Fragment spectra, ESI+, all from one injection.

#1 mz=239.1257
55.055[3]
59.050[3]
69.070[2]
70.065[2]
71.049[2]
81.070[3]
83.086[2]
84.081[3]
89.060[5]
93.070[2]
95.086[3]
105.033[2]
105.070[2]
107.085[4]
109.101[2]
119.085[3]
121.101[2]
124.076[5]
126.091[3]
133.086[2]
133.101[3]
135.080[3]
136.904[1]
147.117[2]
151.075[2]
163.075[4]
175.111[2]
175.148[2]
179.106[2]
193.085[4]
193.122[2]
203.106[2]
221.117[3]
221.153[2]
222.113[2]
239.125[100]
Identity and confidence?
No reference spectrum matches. Formula: undetermined. Mass differences fit H2O to 221.117, CH2O2 to 193.122, C2H6O to 193.085, CH2O2 + H2O to 175.111. Fragments with one fitting formula: 89.060 C4H9O2+, 84.081 C5H10N+, 81.070 C6H9+. Retention 2.3 min.

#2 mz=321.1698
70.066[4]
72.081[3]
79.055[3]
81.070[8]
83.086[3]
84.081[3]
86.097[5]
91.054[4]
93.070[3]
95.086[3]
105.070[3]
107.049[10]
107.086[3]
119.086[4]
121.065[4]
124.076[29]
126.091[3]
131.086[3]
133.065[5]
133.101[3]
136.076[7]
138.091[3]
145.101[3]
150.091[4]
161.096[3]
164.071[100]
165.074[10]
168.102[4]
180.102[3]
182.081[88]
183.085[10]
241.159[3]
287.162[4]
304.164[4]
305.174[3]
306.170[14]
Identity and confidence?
Best ion formula, uncertain: C16H26NaO5+. The call may need more than this one scan. Some main peaks are unassigned, so the spectrum may be mixed. Retention 2.4 min.

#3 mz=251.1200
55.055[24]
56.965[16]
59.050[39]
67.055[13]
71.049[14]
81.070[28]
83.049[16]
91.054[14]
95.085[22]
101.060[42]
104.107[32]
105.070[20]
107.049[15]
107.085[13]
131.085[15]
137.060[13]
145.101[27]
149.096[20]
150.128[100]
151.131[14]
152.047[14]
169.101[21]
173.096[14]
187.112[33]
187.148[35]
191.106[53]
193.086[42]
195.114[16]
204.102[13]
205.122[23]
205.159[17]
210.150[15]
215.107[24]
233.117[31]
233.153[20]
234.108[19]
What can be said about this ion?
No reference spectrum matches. Formula: undetermined. Fragments with one fitting formula: 150.128 C10H16N+, 81.070 C6H9+, 59.050 C3H7O+. Retention 2.4 min.

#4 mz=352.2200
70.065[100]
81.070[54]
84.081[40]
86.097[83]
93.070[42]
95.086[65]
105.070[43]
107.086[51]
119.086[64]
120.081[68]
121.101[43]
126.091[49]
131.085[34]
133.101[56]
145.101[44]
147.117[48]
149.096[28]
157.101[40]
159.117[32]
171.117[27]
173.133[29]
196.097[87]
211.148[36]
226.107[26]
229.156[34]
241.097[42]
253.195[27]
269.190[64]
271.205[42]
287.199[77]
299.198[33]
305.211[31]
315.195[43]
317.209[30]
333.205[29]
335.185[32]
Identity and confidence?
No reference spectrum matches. Formula: undetermined. Fragments with one fitting formula: 120.081 C8H10N+, 86.097 C5H12N+, 70.065 C4H8N+. Retention 2.6 min.

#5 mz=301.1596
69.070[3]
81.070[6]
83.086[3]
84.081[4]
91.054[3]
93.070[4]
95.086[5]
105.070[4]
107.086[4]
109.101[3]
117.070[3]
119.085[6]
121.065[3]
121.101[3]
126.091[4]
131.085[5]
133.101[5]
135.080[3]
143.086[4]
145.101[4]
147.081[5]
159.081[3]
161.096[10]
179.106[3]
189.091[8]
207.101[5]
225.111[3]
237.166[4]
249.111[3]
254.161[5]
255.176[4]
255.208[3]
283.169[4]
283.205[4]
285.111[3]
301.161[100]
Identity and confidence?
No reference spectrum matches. Formula: undetermined. Fragments with one fitting formula: 133.101 C10H13+, 119.085 C9H11+, 81.070 C6H9+. Retention 2.6 min.

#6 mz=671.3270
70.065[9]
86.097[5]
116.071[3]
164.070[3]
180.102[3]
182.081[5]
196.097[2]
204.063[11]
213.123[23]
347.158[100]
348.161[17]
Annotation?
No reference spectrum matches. Formula: undetermined. Fragments with one fitting formula: 86.097 C5H12N+, 70.065 C4H8N+. Retention 2.7 min.

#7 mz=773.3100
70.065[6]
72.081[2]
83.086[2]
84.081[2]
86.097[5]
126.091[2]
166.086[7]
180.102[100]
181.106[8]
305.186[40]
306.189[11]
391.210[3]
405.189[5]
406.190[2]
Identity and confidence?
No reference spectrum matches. Formula: undetermined. Fragments with one fitting formula: 86.097 C5H12N+, 70.065 C4H8N+. Retention 2.8 min.

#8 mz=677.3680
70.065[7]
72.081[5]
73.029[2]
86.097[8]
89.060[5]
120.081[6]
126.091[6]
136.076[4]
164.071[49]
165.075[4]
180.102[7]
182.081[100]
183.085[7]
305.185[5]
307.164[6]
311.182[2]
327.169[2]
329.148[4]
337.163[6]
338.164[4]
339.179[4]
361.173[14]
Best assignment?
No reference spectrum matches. Formula: undetermined. Fragments with one fitting formula: 120.081 C8H10N+, 86.097 C5H12N+, 70.065 C4H8N+. Retention 2.9 min.

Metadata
Source: Rattus norvegicus
Instrument: Q Exactive
Study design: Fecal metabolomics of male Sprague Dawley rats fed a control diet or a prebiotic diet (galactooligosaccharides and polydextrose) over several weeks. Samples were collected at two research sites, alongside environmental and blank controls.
This injection: material: feces
Title: ONR RatStudy
Keywords: Sleep Deprivation
